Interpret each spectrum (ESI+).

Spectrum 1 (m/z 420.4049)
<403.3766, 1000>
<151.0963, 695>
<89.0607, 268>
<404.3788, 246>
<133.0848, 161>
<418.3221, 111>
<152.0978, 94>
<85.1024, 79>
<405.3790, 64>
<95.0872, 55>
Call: Tentative composition C24H54NO4+. Another ion of the same compound would help confirm this. Elutes at 8.6 min.
Peak formulas, by exact mass: 151.0963 C6H15O4+ | 403.3766 C24H51O4+

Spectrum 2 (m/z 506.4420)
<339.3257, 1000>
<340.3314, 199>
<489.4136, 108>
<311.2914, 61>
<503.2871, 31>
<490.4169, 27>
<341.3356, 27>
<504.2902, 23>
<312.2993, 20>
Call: Likely formula C28H56O6 ([M+NH4]+, ion C28H60NO6+). Some main peaks are unassigned, so the spectrum may be mixed. Elutes at 8.7 min.

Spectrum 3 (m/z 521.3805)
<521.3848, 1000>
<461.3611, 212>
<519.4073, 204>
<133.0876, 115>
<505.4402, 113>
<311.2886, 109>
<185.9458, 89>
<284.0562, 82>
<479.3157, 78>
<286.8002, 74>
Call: Precursor loses C2H4O2 to 461.3611. Elutes at 8.8 min.

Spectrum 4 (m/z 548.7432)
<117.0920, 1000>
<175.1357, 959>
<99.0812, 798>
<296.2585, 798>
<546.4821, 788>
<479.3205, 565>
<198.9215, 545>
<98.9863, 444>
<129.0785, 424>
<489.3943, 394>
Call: Fragments with one fitting formula: 99.0812 C6H11O+. Elutes at 8.9 min.

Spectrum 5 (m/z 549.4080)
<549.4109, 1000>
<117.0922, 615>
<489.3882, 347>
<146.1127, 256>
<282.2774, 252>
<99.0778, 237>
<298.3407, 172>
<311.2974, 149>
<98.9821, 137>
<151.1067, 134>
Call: Precursor loses C2H4O2 to 489.3882. Elutes at 9.0 min.

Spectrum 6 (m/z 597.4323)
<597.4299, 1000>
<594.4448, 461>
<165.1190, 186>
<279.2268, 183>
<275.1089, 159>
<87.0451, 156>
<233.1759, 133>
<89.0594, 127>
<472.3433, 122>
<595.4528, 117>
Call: Fragments with one fitting formula: 89.0594 C4H9O2+. Elutes at 9.0 min.

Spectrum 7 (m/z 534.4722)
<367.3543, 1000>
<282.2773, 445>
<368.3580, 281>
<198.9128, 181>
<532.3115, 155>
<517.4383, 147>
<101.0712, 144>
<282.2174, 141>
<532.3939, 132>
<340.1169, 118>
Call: Fragments with one fitting formula: 101.0712 C4H9N2O+. Elutes at 9.3 min.

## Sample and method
Sample origin: Homo sapiens
Mass spectrometer: maXis
Preparation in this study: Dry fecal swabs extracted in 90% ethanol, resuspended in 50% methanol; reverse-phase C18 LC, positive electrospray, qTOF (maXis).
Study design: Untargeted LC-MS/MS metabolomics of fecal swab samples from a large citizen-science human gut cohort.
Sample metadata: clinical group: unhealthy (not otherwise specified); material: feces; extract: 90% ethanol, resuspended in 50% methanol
Study: AmericanGut3K dataset
